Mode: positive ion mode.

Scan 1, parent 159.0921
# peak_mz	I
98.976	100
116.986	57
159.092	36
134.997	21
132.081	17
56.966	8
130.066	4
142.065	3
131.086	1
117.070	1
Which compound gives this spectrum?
Best ion formula, uncertain: C10H11N2+. Much of the strong signal is not assigned to this ion. tR 14.0 min.

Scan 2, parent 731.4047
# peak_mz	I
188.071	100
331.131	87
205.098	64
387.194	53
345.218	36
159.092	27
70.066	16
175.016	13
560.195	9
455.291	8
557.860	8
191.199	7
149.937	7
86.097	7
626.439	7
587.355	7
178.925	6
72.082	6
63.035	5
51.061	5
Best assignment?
Fragments with one fitting formula: 159.092 C10H11N2+, 86.097 C5H12N+. Often a marker: 159.092 (tryptophan immonium); isomers are possible. Tentative formulas, best first: C44H56N2NaO6+ (score 0.09, explains 72%). tR 14.0 min.

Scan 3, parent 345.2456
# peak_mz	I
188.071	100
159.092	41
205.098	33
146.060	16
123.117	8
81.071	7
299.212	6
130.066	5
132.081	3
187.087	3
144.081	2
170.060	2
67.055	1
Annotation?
Fragments with one fitting formula: 130.066 C9H8N+, 123.117 C9H15+, 81.071 C6H9+. tR 14.0 min.

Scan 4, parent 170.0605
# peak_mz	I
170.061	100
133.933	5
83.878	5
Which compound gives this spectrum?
Best ion formula, uncertain: C11H8NO+. Possibly formed in the source. tR 14.1 min.

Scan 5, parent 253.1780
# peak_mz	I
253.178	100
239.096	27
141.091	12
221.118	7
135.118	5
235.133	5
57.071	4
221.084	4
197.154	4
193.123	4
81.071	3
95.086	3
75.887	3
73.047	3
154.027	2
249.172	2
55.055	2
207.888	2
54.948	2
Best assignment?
Not annotated. tR 14.2 min.

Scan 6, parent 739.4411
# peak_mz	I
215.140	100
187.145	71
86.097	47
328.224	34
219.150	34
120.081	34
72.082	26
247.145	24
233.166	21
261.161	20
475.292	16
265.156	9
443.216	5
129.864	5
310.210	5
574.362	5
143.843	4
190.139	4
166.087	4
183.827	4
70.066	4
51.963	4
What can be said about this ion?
Fragments with one fitting formula: 120.081 C8H10N+, 86.097 C5H12N+. Often a marker: 120.081 (phenylalanine immonium), 86.097 (leucine or isoleucine immonium); isomers are possible. tR 14.2 min.

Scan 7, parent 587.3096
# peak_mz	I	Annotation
130.066	100	C9H8N+
126.056	92	C6H8NO2+
138.055	89	C7H8NO2+
244.109	88	C13H14N3O2+
204.087	68	C8H14NO5+
168.066	37	C8H10NO3+
186.077	32	C8H12NO4+
84.045	24	C4H6NO+
144.066	22	C6H10NO3+
384.228	14	C22H30N3O3+
255.171	6	C13H23N2O3+
518.017	4
153.016	4
376.858	4
98.964	4
149.905	4
405.688	4
359.443	4
314.305	4
331.864	4
319.860	3
132.164	3
135.889	3
50.069	3
Which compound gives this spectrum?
Best ion formula, uncertain: C30H43N4O8+. tR 14.2 min.

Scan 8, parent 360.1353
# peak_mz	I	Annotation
314.129	100	C20H16N3O+ (loss of CH2O2)
185.072	52	C11H9N2O+
360.135	45	precursor
213.067	37	C12H9N2O2+
296.119	7	C20H14N3+ (loss of CH2O2 + H2O)
91.055	4
169.077	4
167.060	3
223.074	3
268.301	3
58.066	2
98.910	2
70.066	1
141.162	1
107.038	1
73.922	1
111.138	1
73.087	1
176.918	1
139.856	1
Which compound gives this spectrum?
Likely O=C(NC(Cc1ccccc1)C(=O)O)c1nccc2c1[nH]c1ccccc12 (C21H17N3O3, [M+H]+). Class: Carboxylic acids and derivatives. tR 14.2 min.
Structure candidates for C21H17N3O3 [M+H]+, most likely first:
- 0.74 O=C(NC(Cc1ccccc1)C(=O)O)c1nccc2c1[nH]c1ccccc12
- 0.26 something else

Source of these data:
Organism or sample type: Bacillus simplex
Instrument: Q Exactive
Preparation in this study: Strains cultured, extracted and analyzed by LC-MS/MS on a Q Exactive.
Run details: strain: TAGEM15-70-B13
Title: Tiny Earth JGI strains Batch 1
Repository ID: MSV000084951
